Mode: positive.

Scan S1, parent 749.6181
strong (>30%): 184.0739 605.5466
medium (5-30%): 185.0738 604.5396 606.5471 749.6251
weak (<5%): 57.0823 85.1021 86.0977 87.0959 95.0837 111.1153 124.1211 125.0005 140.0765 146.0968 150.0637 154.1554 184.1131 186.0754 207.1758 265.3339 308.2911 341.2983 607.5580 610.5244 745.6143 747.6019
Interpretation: Formula candidates: C41H86N2O7P+ 0.31. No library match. tR 9.5 min.

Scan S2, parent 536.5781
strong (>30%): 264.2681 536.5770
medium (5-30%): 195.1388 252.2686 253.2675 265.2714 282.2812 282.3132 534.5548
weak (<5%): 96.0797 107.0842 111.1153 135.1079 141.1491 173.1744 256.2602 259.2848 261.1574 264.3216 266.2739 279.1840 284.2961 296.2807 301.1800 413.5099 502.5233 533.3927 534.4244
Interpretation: Formula candidates: C36H74NO+ 0.15. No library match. tR 9.7 min.

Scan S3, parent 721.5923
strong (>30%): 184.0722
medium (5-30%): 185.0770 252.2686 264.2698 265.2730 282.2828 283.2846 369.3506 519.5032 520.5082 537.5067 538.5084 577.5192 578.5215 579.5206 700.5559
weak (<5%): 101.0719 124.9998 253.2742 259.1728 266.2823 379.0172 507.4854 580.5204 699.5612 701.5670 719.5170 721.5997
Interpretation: Ion formula probably C40H83NO7P+. The selected precursor is its M+1 isotope peak. tR 11.0 min.

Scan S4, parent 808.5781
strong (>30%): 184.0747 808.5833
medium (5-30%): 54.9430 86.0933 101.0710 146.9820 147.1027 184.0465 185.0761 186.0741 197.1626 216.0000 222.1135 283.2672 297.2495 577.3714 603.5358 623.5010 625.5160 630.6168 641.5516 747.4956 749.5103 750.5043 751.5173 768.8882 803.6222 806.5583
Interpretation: Fragments with one fitting formula: 101.0710 C4H9N2O+. No confident formula. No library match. tR 11.2 min.

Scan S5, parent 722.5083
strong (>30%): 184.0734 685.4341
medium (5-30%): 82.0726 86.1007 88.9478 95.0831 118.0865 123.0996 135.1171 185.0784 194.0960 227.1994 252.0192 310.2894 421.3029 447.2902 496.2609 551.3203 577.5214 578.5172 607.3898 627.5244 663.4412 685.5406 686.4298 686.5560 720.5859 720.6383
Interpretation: Fragments with one fitting formula: 135.1171 C10H15+, 118.0865 C5H12NO2+. No confident formula. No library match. tR 11.5 min.

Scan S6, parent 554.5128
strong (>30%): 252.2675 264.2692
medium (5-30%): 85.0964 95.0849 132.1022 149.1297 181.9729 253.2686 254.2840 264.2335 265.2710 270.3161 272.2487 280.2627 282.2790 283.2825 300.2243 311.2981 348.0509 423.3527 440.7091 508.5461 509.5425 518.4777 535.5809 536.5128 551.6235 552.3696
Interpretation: Probably Cer 34:1;O3, C34H67NO4, as [M+H]+. tR 12.3 min.

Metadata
Study organism: Homo sapiens
Mass spectrometer: maXis
Food sample: FF13
Material: fermented food
Data set: CF Sputum vs. Food
Keywords: sputum
